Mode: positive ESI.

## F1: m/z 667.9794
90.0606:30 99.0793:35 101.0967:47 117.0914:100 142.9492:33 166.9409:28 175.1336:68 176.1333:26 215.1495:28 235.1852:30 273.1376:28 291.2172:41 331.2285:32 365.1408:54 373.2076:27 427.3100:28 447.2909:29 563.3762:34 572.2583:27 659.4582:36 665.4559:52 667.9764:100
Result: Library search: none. Formula: undetermined. Low-mass fragments fit 117.0914 C6H13O2+, 101.0967 C6H13O+. Retention 470 s.

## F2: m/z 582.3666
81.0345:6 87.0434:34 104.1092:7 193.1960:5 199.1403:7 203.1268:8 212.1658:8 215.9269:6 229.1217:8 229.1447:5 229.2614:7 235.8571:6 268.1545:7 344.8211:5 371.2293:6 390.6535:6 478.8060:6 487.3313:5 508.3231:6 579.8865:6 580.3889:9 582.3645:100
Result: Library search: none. Formula: undetermined. Low-mass fragments fit 87.0434 C4H7O2+. Retention 470 s.

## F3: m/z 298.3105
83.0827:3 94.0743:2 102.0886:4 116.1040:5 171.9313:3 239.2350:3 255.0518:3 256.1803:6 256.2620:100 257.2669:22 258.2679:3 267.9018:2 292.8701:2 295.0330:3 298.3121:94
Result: Ion C19H40NO+, likely [M+H]+ of C19H39NO; structure open. Class: Fatty Acyls. This scan alone may not settle the call. Retention 471 s.
Candidates for C19H39NO [M+H]+, with the chance of each: 30% Palmitoylisopropylamide, CCCCCCCCCCCCCCCC(=O)NC(C)C; 3% Hexadecanoic acid propylamide, CCCCCCCCCCCCCCCC(=O)NCCC; 67% other
Annotated peaks: 256.2620 C16H34NO+ (loss of C3H6); 298.3121 C19H40NO+ precursor

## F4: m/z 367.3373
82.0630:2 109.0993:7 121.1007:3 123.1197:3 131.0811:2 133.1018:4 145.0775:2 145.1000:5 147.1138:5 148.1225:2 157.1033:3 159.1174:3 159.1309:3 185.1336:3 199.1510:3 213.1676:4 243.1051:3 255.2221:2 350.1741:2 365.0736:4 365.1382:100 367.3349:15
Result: The ion is C27H43+. This scan alone may not settle the call. Some main peaks are unassigned, so the spectrum may be mixed. Retention 471 s.

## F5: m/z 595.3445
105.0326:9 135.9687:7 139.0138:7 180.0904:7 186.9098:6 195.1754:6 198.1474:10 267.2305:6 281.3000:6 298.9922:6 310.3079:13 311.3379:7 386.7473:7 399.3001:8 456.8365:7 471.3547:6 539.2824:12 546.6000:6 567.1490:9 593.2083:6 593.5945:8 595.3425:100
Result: Tentative composition C30H52NaO10+. This ion alone may not settle the call. Retention 471 s.

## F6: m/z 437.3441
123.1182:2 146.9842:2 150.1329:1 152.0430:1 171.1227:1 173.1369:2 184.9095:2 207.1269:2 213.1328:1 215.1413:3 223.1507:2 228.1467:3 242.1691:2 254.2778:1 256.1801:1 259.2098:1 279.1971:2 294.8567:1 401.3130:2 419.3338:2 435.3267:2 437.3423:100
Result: Tentative composition C30H45O2+. This scan alone may not settle the call. Retention 478 s.

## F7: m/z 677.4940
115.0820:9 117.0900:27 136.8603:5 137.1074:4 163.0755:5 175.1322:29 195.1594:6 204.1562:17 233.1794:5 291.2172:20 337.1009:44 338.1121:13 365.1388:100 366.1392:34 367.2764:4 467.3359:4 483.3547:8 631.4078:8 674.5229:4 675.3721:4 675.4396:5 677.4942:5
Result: Tentative composition C40H69O8+. This scan alone may not settle the call. Retention 481 s.

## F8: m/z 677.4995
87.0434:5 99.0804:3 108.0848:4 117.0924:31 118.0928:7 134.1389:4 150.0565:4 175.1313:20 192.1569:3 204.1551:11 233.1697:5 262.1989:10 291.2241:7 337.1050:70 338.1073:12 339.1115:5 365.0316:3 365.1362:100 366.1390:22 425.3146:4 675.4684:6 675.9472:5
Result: Tentative composition C40H69O8+. This scan alone may not settle the call. Retention 482 s.

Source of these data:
Organism: Homo sapiens
Mass spectrometer: maXis
Sample metadata: material: feces
Data set: Danone fermentation study
